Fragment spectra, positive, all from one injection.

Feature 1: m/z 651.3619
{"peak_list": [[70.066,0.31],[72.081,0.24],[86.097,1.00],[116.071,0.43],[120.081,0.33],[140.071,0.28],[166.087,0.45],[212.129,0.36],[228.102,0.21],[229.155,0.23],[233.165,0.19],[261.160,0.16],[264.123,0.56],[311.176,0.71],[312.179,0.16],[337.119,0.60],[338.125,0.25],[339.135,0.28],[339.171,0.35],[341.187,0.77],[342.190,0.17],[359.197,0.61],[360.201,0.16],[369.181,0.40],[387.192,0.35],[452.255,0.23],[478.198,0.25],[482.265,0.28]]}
Ion formula probably C32H51N4O10+. Estimated probability 0.64. tR 2.8 min.
Peak formulas, by exact mass: 70.066 C4H8N+; 72.081 C4H10N+; 86.097 C5H12N+; 116.071 C5H10NO2+; 120.081 C8H10N+; 140.071 C7H10NO2+; 166.087 C9H12NO2+; 212.129 C11H18NO3+; 228.102 C14H14NO2+; 229.155 C11H21N2O3+; 233.165 C14H21N2O+; 261.160 C15H21N2O2+; 264.123 C14H18NO4+; 311.176 C19H23N2O2+; 337.119 C19H17N2O4+; 338.125 C16H20NO7+; 339.135 C19H19N2O4+; 339.171 C20H23N2O3+; 341.187 C20H25N2O3+; 359.197 C20H27N2O4+; 369.181 C21H25N2O4+; 387.192 C21H27N2O5+; 482.265 C24H38N2O8+•

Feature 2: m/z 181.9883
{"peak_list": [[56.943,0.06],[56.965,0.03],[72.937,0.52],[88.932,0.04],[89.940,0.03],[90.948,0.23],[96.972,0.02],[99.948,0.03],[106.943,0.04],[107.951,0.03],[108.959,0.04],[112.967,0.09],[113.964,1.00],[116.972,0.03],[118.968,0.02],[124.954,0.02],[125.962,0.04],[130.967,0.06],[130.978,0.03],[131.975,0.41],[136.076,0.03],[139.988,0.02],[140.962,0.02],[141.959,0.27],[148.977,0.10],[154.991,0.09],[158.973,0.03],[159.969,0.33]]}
Likely inorganic or metal-containing ion. Estimated probability 0.80. tR 3.4 min.

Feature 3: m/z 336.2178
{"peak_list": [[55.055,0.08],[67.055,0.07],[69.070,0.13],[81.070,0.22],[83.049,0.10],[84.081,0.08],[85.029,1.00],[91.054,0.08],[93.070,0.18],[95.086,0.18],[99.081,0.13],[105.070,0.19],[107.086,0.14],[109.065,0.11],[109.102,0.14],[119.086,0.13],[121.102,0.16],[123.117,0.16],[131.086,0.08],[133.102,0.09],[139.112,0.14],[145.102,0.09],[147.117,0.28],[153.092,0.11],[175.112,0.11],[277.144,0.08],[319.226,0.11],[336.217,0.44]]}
Ion formula probably C19H30NO4+. Estimated probability 0.55. tR 3.4 min.
Peak formulas, by exact mass: 55.055 C4H7+; 67.055 C5H7+; 69.070 C5H9+; 81.070 C6H9+; 83.049 C5H7O+; 84.081 C5H10N+; 85.029 C4H5O2+; 91.054 C7H7+; 93.070 C7H9+; 95.086 C7H11+; 99.081 C6H11O+; 105.070 C8H9+; 107.086 C8H11+; 109.065 C7H9O+; 109.102 C8H13+; 119.086 C9H11+; 121.102 C9H13+; 123.117 C9H15+; 131.086 C10H11+; 133.102 C10H13+; 139.112 C9H15O+; 145.102 C11H13+; 147.117 C11H15+; 153.092 C9H13O2+; 175.112 C12H15O+; 277.144 C16H21O4+ loss of C3H9N; 336.217 C19H30NO4+ (precursor)

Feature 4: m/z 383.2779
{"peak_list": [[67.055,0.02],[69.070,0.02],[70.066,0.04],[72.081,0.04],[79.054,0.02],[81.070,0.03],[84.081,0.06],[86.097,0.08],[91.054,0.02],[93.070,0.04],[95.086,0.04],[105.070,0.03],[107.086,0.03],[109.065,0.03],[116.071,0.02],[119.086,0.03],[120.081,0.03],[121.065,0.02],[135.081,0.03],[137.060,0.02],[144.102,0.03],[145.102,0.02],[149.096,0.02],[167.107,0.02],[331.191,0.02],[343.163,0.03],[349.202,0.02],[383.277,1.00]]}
Fragments with one fitting formula: 149.096 C10H13O+, 145.102 C11H13+, 144.102 C7H14NO2+, 137.060 C8H9O2+, 135.081 C9H11O+, 121.065 C8H9O+, 120.081 C8H10N+, 119.086 C9H11+, 116.071 C5H10NO2+, 109.065 C7H9O+, 107.086 C8H11+, 105.070 C8H9+, 95.086 C7H11+, 93.070 C7H9+, 91.054 C7H7+, 86.097 C5H12N+, 84.081 C5H10N+, 81.070 C6H9+, 79.054 C6H7+, 72.081 C4H10N+, 70.066 C4H8N+, 69.070 C5H9+, 67.055 C5H7+. Possible markers: 120.081 (phenylalanine immonium), 91.054 (benzyl or tropylium), 86.097 (leucine or isoleucine immonium). Formula: undetermined. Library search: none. tR 3.1 min.

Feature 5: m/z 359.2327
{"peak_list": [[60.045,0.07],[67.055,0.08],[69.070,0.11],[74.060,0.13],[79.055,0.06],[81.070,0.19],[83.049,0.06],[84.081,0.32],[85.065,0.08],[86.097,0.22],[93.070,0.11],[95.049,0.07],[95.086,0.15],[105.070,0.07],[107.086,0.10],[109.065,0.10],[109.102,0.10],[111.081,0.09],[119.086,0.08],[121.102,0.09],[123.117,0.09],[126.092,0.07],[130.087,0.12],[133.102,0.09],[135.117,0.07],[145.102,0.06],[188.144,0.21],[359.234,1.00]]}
Fragments with one fitting formula: 145.102 C11H13+, 135.117 C10H15+, 133.102 C10H13+, 130.087 C6H12NO2+, 126.092 C7H12NO+, 123.117 C9H15+, 121.102 C9H13+, 119.086 C9H11+, 111.081 C7H11O+, 109.102 C8H13+, 109.065 C7H9O+, 107.086 C8H11+, 105.070 C8H9+, 95.086 C7H11+, 95.049 C6H7O+, 93.070 C7H9+, 86.097 C5H12N+, 85.065 C5H9O+, 84.081 C5H10N+, 83.049 C5H7O+, 81.070 C6H9+, 79.055 C6H7+, 74.060 C3H8NO+, 69.070 C5H9+, 67.055 C5H7+, 60.045 C2H6NO+. Possible markers: 86.097 (leucine or isoleucine immonium), 84.081 (lysine or pipecolate immonium). Ranked ion formulas (unconfirmed): C21H31N2O3+ (100% of fragment height). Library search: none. tR 3.1 min.

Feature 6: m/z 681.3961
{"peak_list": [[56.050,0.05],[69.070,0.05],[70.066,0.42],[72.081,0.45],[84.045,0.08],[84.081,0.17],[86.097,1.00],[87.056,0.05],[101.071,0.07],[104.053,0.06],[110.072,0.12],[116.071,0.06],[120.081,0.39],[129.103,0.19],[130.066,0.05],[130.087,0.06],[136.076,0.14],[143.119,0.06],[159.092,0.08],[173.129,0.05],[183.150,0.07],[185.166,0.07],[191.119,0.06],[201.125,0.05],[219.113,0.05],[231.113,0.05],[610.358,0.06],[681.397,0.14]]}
Likely formula C34H54N6O7 ([M+Na]+, ion C34H54N6NaO7+). Likely class: Polypeptides. Another ion of the same compound would help confirm this. Estimated probability 0.84. tR 2.9 min.
Peak formulas, by exact mass: 56.050 C3H6N+; 69.070 C5H9+; 70.066 C4H8N+; 72.081 C4H10N+; 84.045 C4H6NO+; 84.081 C5H10N+; 86.097 C5H12N+; 87.056 C3H7N2O+; 101.071 C4H9N2O+; 110.072 C5H8N3+; 116.071 C5H10NO2+; 120.081 C8H10N+; 129.103 C6H13N2O+; 130.066 C9H8N+; 130.087 C6H12NO2+; 136.076 C8H10NO+; 143.119 C7H15N2O+; 159.092 C10H11N2+; 173.129 C8H17N2O2+; 183.150 C10H19N2O+; 185.166 C10H21N2O+; 191.119 C11H15N2O+; 219.113 C12H15N2O2+; 231.113 C13H15N2O2+; 610.358 C31H49N5NaO6+ loss of C3H5NO; 681.397 C34H54N6NaO7+ (precursor)

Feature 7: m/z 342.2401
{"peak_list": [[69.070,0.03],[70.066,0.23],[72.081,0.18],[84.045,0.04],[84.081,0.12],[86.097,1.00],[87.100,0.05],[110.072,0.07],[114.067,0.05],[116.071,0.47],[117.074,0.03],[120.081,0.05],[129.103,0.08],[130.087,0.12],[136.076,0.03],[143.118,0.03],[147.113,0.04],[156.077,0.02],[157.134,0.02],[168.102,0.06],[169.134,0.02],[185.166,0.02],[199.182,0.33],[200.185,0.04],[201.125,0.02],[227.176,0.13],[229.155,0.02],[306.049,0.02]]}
Tentatively Ile-Ile-Pro, CCC(C)C(N)C(=O)NC(C(=O)N1CCCC1C(=O)O)C(C)CC or a related isomer (C17H31N3O4, [M+H]+). Estimated probability 0.52. tR 1.9 min.
Peak formulas, by exact mass: 70.066 C4H8N+; 72.081 C4H10N+; 84.081 C5H10N+; 86.097 C5H12N+; 110.072 C5H8N3+; 114.067 C4H8N3O+; 116.071 C5H10NO2+; 120.081 C8H10N+; 129.103 C6H13N2O+; 130.087 C6H12NO2+; 147.113 C6H15N2O2+; 168.102 C9H14NO2+; 199.182 C11H23N2O+; 227.176 C12H23N2O2+
Chance of each structure for C17H31N3O4 [M+H]+: Ile-Ile-Pro, CCC(C)C(N)C(=O)NC(C(=O)N1CCCC1C(=O)O)C(C)CC: 0.24; Ile-Leu-Pro, CCC(C)C(N)C(=O)NC(CC(C)C)C(=O)N1CCCC1C(=O)O: 0.08; Leu-Ile-Pro, CCC(C)C(NC(=O)C(N)CC(C)C)C(=O)N1CCCC1C(=O)O: 0.05; Leu-Leu-Pro, CC(C)CC(N)C(=O)NC(CC(C)C)C(=O)N1CCCC1C(=O)O: 0.05; other: 0.58

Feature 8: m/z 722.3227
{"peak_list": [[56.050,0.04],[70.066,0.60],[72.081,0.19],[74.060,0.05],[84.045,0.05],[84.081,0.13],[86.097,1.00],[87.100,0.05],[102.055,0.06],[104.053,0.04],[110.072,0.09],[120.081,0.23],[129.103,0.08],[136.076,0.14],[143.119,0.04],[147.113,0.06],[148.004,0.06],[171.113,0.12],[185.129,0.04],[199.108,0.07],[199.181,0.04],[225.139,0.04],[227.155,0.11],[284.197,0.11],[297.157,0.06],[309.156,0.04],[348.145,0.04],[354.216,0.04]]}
Fragments with one fitting formula: 147.113 C6H15N2O2+, 136.076 C8H10NO+, 129.103 C6H13N2O+, 120.081 C8H10N+, 110.072 C5H8N3+, 102.055 C4H8NO2+, 86.097 C5H12N+, 84.081 C5H10N+, 84.045 C4H6NO+, 74.060 C3H8NO+, 72.081 C4H10N+, 70.066 C4H8N+. Possible markers: 120.081 (phenylalanine immonium), 86.097 (leucine or isoleucine immonium), 70.066 (proline immonium). Ranked ion formulas (unconfirmed): C45H44N3O6+ (91% of fragment height). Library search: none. tR 3.1 min.

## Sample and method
Source: Mus musculus
Instrument: Q-Exactive
Genotype: Apoe knockout
Material: feces
Study: ApoEKO IHC mousegut
Accession: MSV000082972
